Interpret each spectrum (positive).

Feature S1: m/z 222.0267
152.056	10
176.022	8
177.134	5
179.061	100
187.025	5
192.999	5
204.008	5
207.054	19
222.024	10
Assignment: Likely calcium adduct ion: CaC9H12NOS+. Observed at 3.4 min.

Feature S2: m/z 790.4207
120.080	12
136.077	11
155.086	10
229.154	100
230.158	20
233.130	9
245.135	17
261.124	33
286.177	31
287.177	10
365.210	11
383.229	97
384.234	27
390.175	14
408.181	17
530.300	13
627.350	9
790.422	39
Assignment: Likely formula C41H55N7O9 ([M+H]+, ion C41H56N7O9+). A better scan would help confirm this. Observed at 3.0 min.
Ranked candidates for C41H55N7O9 [M+H]+: CCC(C)C(NC(=O)C1CCCN1C(=O)CNC(=O)C1CCCN1C(=O)C(Cc1ccccc1)NC(=O)C1CCCN1C(=O)C(N)Cc1ccc(O)cc1)C(=O)O 0.44 | not listed 0.56
Annotated peaks: m/z 120.080 C8H10N+ | m/z 136.077 C8H10NO+ | m/z 155.086 C12H11+ | m/z 229.154 C11H21N2O3+ | m/z 261.124 C14H17N2O3+ | m/z 790.422 C41H56N7O9+ (precursor)

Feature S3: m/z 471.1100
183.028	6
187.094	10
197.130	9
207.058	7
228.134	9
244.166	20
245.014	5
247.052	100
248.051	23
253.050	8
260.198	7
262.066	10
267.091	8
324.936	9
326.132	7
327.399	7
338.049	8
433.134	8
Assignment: Best ion formula, uncertain: C26H16N4NaO4+. A better scan would help confirm this. Observed at 3.4 min.
Annotated peaks: m/z 183.028 C7H4N4NaO+

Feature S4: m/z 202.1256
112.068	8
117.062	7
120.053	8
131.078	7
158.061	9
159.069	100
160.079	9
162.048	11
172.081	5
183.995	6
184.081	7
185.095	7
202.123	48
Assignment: Best ion formula, uncertain: C13H16NO+. Likely class: Quinolines and derivatives. Observed at 2.9 min.
Ranked candidates for C13H15NO [M+H]+: 2-butyl-1H-quinolin-4-one, CCCCc1cc(=O)c2ccccc2[nH]1 0.11 | 2-(2-methylpropyl)-1H-quinolin-4-one, CC(C)Cc1cc(=O)c2ccccc2[nH]1 0.07 | not listed 0.82
Annotated peaks: m/z 158.061 C10H8NO+ (loss of C3H8) | m/z 185.095 C13H13O+ (loss of NH3) | m/z 202.123 C13H16NO+ (precursor)

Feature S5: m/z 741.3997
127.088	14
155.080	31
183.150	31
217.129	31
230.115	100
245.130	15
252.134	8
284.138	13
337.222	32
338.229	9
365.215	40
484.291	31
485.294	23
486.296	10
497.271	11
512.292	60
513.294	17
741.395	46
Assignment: Likely formula C36H52N8O9 ([M+H]+, ion C36H53N8O9+). A better scan would help confirm this. Observed at 2.7 min.
Ranked candidates for C36H52N8O9 [M+H]+: CCC(C)C(NC(=O)C1CCCN1C(=O)CNC(=O)C1CCCN1C(=O)C(N)Cc1ccccc1)C(=O)N1CCCC1C(=O)NC(CC(N)=O)C(=O)O 0.39 | not listed 0.61
Annotated peaks: m/z 127.088 C6H11N2O+ | m/z 183.150 C10H19N2O+ | m/z 217.129 C8H17N4O3+ | m/z 252.134 C12H18N3O3+ | m/z 741.395 C36H53N8O9+ (precursor)

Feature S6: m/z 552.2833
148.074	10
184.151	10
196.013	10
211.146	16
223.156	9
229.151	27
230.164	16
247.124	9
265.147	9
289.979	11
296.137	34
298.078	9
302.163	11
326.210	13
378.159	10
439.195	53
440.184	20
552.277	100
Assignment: Likely formula C27H39N5O6 ([M+Na]+, ion C27H39N5NaO6+). A better scan would help confirm this. Observed at 2.9 min.
Ranked candidates for C27H39N5O6 [M+Na]+: CC(C)CC(NC(=O)C1CCCN1C(=O)C(Cc1ccccc1)NC(=O)C1CCCN1C(=O)CN)C(=O)O 0.04 | CCC(C)C(NC(=O)C1CCCN1C(=O)C(Cc1ccccc1)NC(=O)C1CCCN1C(=O)CN)C(=O)O 0.04 | CCC(C)C(NC(=O)C1CCCN1C(=O)C(Cc1ccccc1)NC(=O)CNC(=O)C1CCCN1)C(=O)O (in silico) 0.04 | not listed 0.88
Annotated peaks: m/z 229.151 C9H22N2NaO3+ | m/z 552.277 C27H39N5NaO6+ (precursor)

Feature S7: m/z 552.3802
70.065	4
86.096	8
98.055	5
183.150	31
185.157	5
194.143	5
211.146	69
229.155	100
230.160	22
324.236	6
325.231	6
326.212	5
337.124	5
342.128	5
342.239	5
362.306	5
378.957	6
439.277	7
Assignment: Likely formula C28H49N5O6 ([M+H]+, ion C28H50N5O6+). Observed at 3.1 min.
Ranked candidates for C28H49N5O6 [M+H]+: CC(C)CC(N)C(=O)N1CCCC1C(=O)NC(CC(C)C)C(=O)N1CCCC1C(=O)NC(CC(C)C)C(=O)O 0.15 | CCC(C)C(N)C(=O)N1CCCC1C(=O)NC(C(=O)N1CCCC1C(=O)NC(C(=O)O)C(C)CC)C(C)CC (in silico) 0.03 | not listed 0.82
Annotated peaks: m/z 70.065 C4H8N+ | m/z 86.096 C5H12N+ | m/z 183.150 C10H19N2O+ | m/z 229.155 C11H21N2O3+ | m/z 325.231 C14H33N2O6+ | m/z 362.306 C23H40NO2+ (loss of C5H10N4O4) | m/z 439.277 C23H39N2O6+ (loss of C5H11N3)

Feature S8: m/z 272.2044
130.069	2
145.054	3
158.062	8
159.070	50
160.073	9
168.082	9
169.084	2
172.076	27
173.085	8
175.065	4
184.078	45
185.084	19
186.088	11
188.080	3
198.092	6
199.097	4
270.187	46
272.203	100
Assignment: Best ion formula, uncertain: C18H26NO+. A better scan would help confirm this. Observed at 4.1 min.

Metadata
Organism: Pseudomonas aeruginosa
MS platform: microTOF LC
Sample: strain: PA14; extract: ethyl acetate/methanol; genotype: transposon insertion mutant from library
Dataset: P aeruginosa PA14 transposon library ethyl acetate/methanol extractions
